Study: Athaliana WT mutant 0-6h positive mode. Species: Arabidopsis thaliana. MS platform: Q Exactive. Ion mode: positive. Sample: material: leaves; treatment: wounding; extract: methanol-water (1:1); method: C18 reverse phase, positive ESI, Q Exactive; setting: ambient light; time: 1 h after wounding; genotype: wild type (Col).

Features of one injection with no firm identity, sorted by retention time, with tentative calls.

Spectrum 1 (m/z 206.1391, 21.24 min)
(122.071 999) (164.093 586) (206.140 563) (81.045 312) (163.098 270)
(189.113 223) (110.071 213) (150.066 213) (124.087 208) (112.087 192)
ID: Ion formula probably C10H16N5+.
Fragment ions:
- 206.140 C10H16N5+ (precursor)
- 189.113 C10H13N4+
- 164.093 C7H10N5+
- 163.098 C8H11N4+
- 124.087 C6H10N3+
- 122.071 C6H8N3+
- 112.087 C5H10N3+
- 110.071 C5H8N3+
- 81.045 C4H5N2+

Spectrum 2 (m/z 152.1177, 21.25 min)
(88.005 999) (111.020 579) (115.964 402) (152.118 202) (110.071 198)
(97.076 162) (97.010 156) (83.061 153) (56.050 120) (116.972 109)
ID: Ion formula probably C8H14N3+. Some main peaks are unassigned, so the spectrum may be mixed.

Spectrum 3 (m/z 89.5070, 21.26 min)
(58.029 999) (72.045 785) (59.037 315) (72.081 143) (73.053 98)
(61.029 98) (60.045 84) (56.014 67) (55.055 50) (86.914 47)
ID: No confident formula. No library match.

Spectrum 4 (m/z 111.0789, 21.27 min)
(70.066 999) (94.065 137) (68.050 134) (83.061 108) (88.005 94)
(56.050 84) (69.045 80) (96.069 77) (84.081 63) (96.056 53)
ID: Low-mass fragments fit 96.056 C4H6N3+, 83.061 C4H7N2+, 70.066 C4H8N+, 69.045 C3H5N2+, 68.050 C4H6N+, 56.050 C3H6N+. Possible markers: 70.066 (proline immonium). No confident formula. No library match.

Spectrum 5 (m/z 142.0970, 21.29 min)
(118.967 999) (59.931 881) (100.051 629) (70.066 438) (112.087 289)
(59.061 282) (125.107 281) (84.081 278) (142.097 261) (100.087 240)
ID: Ion formula C6H12N3O+; adduct and structure open.
Fragment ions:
- 142.097 C6H12N3O+ (precursor)
- 112.087 C5H10N3+
- 100.087 C4H10N3+
- 100.051 C3H6N3O+
- 84.081 C5H10N+
- 70.066 C4H8N+
- 59.061 C2H7N2+

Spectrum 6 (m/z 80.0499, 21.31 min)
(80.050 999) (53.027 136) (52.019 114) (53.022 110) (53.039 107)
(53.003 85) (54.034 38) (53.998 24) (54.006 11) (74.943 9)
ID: Losses from the precursor: HCN to 53.039, C2H4 to 52.019. Low-mass fragments fit 54.034 C3H4N+, 53.039 C4H5+, 52.019 C3H2N+. No confident formula. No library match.

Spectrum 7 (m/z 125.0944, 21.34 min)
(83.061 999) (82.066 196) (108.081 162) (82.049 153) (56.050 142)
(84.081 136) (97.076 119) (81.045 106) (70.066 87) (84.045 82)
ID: Low-mass fragments fit 97.076 C5H9N2+, 84.081 C5H10N+, 83.061 C4H7N2+, 82.066 C5H8N+, 81.045 C4H5N2+, 70.066 C4H8N+, 56.050 C3H6N+. No confident formula. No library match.

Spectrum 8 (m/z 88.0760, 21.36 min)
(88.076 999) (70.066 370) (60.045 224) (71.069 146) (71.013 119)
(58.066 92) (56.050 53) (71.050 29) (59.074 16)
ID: Losses from the precursor: H2O to 70.066, C2H4 to 60.045, CH2O to 58.066, CH4O to 56.050. Low-mass fragments fit 71.050 C4H7O+, 70.066 C4H8N+, 60.045 C2H6NO+, 58.066 C3H8N+, 56.050 C3H6N+. Possible markers: 70.066 (proline immonium). No confident formula. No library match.

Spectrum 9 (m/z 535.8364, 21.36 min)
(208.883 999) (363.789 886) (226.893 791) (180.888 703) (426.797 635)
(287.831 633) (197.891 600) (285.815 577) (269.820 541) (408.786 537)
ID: Likely inorganic or metal-containing ion.

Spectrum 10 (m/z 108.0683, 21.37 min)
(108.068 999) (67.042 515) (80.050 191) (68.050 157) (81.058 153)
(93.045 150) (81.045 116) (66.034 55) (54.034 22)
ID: Losses from the precursor: HCN to 81.058. Low-mass fragments fit 93.045 C5H5N2+, 81.045 C4H5N2+, 80.050 C5H6N+, 68.050 C4H6N+, 66.034 C4H4N+. No confident formula. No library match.

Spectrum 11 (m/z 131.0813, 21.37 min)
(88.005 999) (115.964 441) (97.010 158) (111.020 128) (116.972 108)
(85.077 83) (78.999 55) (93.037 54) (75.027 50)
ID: Ion formula probably C5H11N2O2+. The call may need more than this one scan. Some main peaks are unassigned, so the spectrum may be mixed.

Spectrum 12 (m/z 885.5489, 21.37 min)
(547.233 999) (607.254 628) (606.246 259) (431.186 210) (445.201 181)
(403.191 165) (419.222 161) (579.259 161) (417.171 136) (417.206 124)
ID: [M+H]+ of C55H72N4O6; a weak lead is Pheophytin-b, C=Cc1c(C)c2cc3nc(c4c5[nH]c(cc6nc(cc1[nH]2)C(C=O)=C6CC)c(C)c5C(=O)C4C(=O)OC)C(CCC(=O)OCC=C(C)CCCC(C)CCCC(C)CCCC(C)C)C3C or something close to it. Likely class: Tetrapyrroles and derivatives.
Fragment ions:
- 547.233 C33H31N4O4+
- 445.201 C28H29O5+
- 419.222 C27H31O4+
- 417.206 C27H29O4+
- 403.191 C26H27O4+
Candidates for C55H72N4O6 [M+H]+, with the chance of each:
- Pheophytin-b, C=Cc1c(C)c2cc3nc(c4c5[nH]c(cc6nc(cc1[nH]2)C(C=O)=C6CC)c(C)c5C(=O)C4C(=O)OC)C(CCC(=O)OCC=C(C)CCCC(C)CCCC(C)CCCC(C)C)C3C: 0.50
- something else: 0.50

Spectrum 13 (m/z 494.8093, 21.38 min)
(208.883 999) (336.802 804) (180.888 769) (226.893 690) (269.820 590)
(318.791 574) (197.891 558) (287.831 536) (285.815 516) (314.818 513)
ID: Likely inorganic or metal-containing ion.

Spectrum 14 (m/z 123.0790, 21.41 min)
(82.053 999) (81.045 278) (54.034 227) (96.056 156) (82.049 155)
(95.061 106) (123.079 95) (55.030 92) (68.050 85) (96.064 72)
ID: Low-mass fragments fit 96.056 C4H6N3+, 95.061 C5H7N2+, 81.045 C4H5N2+, 68.050 C4H6N+, 55.030 C2H3N2+, 54.034 C3H4N+. No confident formula. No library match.

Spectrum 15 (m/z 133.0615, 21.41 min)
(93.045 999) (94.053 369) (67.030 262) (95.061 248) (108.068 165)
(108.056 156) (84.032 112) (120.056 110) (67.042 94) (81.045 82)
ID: Low-mass fragments fit 120.056 C6H6N3+, 95.061 C5H7N2+, 81.045 C4H5N2+, 67.030 C3H3N2+. No confident formula. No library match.

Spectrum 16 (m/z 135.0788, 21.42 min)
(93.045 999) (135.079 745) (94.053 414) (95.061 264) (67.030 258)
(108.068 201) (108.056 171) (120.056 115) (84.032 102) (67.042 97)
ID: Losses from the precursor: HCN to 108.068. Low-mass fragments fit 120.056 C6H6N3+, 108.056 C5H6N3+, 95.061 C5H7N2+, 93.045 C5H5N2+, 67.030 C3H3N2+. No confident formula. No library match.

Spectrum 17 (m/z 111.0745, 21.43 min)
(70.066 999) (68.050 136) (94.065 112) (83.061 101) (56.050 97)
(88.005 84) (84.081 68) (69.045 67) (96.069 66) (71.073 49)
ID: No confident formula. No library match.

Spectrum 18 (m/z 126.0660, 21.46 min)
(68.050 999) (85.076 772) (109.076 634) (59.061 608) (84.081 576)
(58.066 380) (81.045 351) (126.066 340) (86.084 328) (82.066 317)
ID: Likely formula C5H7N3O ([M+H]+, ion C5H8N3O+).
Fragment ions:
- 126.066 C5H8N3O+ (precursor)
- 81.045 C4H5N2+
- 68.050 C4H6N+
- 59.061 C2H7N2+
- 58.066 C3H8N+

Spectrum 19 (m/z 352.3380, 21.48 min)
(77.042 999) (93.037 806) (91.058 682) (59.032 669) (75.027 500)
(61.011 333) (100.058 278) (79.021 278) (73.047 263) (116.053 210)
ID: No confident formula. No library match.

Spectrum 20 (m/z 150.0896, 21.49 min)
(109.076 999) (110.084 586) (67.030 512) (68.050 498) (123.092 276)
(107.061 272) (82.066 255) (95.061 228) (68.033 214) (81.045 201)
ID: Low-mass fragments fit 109.076 C6H9N2+, 107.061 C6H7N2+, 95.061 C5H7N2+, 82.066 C5H8N+, 81.045 C4H5N2+, 68.050 C4H6N+. No confident formula. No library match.

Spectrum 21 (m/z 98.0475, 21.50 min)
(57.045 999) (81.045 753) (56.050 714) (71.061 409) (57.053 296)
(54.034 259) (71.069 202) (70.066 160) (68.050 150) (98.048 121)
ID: Low-mass fragments fit 81.045 C4H5N2+, 68.050 C4H6N+, 57.045 C2H5N2+, 56.050 C3H6N+, 54.034 C3H4N+. No confident formula. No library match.

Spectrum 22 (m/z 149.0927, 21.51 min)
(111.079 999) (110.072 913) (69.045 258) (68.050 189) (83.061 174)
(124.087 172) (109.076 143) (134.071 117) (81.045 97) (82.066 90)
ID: Low-mass fragments fit 134.071 C7H8N3+, 83.061 C4H7N2+, 82.066 C5H8N+. No confident formula. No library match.

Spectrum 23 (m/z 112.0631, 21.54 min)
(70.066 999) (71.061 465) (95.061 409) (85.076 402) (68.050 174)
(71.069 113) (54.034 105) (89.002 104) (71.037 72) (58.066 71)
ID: Low-mass fragments fit 95.061 C5H7N2+, 71.061 C3H7N2+, 70.066 C4H8N+, 68.050 C4H6N+, 58.066 C3H8N+, 54.034 C3H4N+. Possible markers: 70.066 (proline immonium). No confident formula. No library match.

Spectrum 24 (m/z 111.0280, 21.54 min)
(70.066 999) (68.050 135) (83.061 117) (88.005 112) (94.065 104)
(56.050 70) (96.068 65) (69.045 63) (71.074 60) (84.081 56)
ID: Low-mass fragments fit 56.050 C3H6N+. No confident formula. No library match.

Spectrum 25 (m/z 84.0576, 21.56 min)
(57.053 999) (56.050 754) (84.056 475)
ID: Likely formula C3H5N3 ([M+H]+, ion C3H6N3+).

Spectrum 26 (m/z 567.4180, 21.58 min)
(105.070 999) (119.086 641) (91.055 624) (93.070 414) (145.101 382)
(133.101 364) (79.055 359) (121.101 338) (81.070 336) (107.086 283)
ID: Ion formula probably C40H55O2+. Likely class: Prenol lipids.
Fragment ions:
- 145.101 C11H13+
- 133.101 C10H13+
- 121.101 C9H13+
- 119.086 C9H11+
- 107.086 C8H11+
- 105.070 C8H9+
- 93.070 C7H9+
- 91.055 C7H7+
- 81.070 C6H9+
- 79.055 C6H7+

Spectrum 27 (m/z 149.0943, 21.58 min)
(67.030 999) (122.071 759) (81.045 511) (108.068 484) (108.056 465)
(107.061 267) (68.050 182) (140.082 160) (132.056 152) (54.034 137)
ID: Low-mass fragments fit 122.071 C6H8N3+, 108.056 C5H6N3+, 107.061 C6H7N2+, 81.045 C4H5N2+. No confident formula. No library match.

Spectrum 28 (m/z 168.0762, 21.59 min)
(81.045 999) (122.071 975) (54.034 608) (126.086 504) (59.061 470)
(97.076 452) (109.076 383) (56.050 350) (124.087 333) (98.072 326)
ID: Likely formula C7H9N3O2 ([M+H]+, ion C7H10N3O2+).
Fragment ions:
- 124.087 C6H10N3+
- 122.071 C6H8N3+
- 109.076 C6H9N2+
- 98.072 C4H8N3+
- 97.076 C5H9N2+
- 81.045 C4H5N2+
- 59.061 C2H7N2+
- 56.050 C3H6N+
- 54.034 C3H4N+
Candidates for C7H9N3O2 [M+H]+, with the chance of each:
- 2-(4-amino-2-methylpyrimidin-5-yl)acetic acid, Cc1ncc(CC(=O)O)c(N)n1: 0.17
- Spinacine, O=C(O)C1Cc2[nH]cnc2CN1: 0.05
- something else: 0.78

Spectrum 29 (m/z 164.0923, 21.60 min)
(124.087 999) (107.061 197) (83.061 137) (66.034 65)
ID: Likely formula C7H9N5 ([M+H]+, ion C7H10N5+). A better scan would help confirm this.
Fragment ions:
- 124.087 C6H10N3+
- 107.061 C6H7N2+
- 83.061 C4H7N2+
- 66.034 C4H4N+

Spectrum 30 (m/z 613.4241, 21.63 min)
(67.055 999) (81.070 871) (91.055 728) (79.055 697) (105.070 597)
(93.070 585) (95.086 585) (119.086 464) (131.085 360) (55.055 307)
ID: Ion formula probably C41H57O4+. A better scan would help confirm this.
Fragment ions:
- 131.085 C10H11+
- 119.086 C9H11+
- 105.070 C8H9+
- 95.086 C7H11+
- 93.070 C7H9+
- 91.055 C7H7+
- 81.070 C6H9+
- 79.055 C6H7+
- 67.055 C5H7+
- 55.055 C4H7+

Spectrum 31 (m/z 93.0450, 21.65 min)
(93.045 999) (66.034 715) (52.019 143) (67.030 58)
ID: Likely formula C5H4N2 ([M+H]+, ion C5H5N2+).
Fragment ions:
- 93.045 C5H5N2+ (precursor)
- 67.030 C3H3N2+
- 66.034 C4H4N+
- 52.019 C3H2N+

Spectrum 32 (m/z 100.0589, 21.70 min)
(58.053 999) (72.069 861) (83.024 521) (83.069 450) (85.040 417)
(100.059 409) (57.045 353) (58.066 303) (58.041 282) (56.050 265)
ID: No confident formula. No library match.

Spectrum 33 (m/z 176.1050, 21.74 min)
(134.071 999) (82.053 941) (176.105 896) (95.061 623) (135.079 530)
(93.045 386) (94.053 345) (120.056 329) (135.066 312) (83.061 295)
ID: Low-mass fragments fit 134.071 C7H8N3+, 120.056 C6H6N3+, 83.061 C4H7N2+. No confident formula. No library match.

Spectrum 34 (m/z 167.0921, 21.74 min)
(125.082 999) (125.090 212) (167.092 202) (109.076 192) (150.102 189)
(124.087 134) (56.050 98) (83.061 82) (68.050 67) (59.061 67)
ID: Likely formula C7H10N4O ([M+H]+, ion C7H11N4O+).
Fragment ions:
- 167.092 C7H11N4O+ (precursor)
- 125.082 C5H9N4+
- 124.087 C6H10N3+
- 109.076 C6H9N2+
- 83.061 C4H7N2+
- 68.050 C4H6N+
- 59.061 C2H7N2+
- 56.050 C3H6N+
Candidates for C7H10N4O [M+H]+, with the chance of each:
- CC(=O)Nc1nc(C)nc(C)n1 (in silico): 0.09
- CC(=O)Nc1nnc(C)c(C)n1 (in silico): 0.05
- N-(4-amino-2-methylpyrimidin-5-yl)acetamide, CC(=O)Nc1cnc(C)nc1N: 0.04
- something else: 0.82
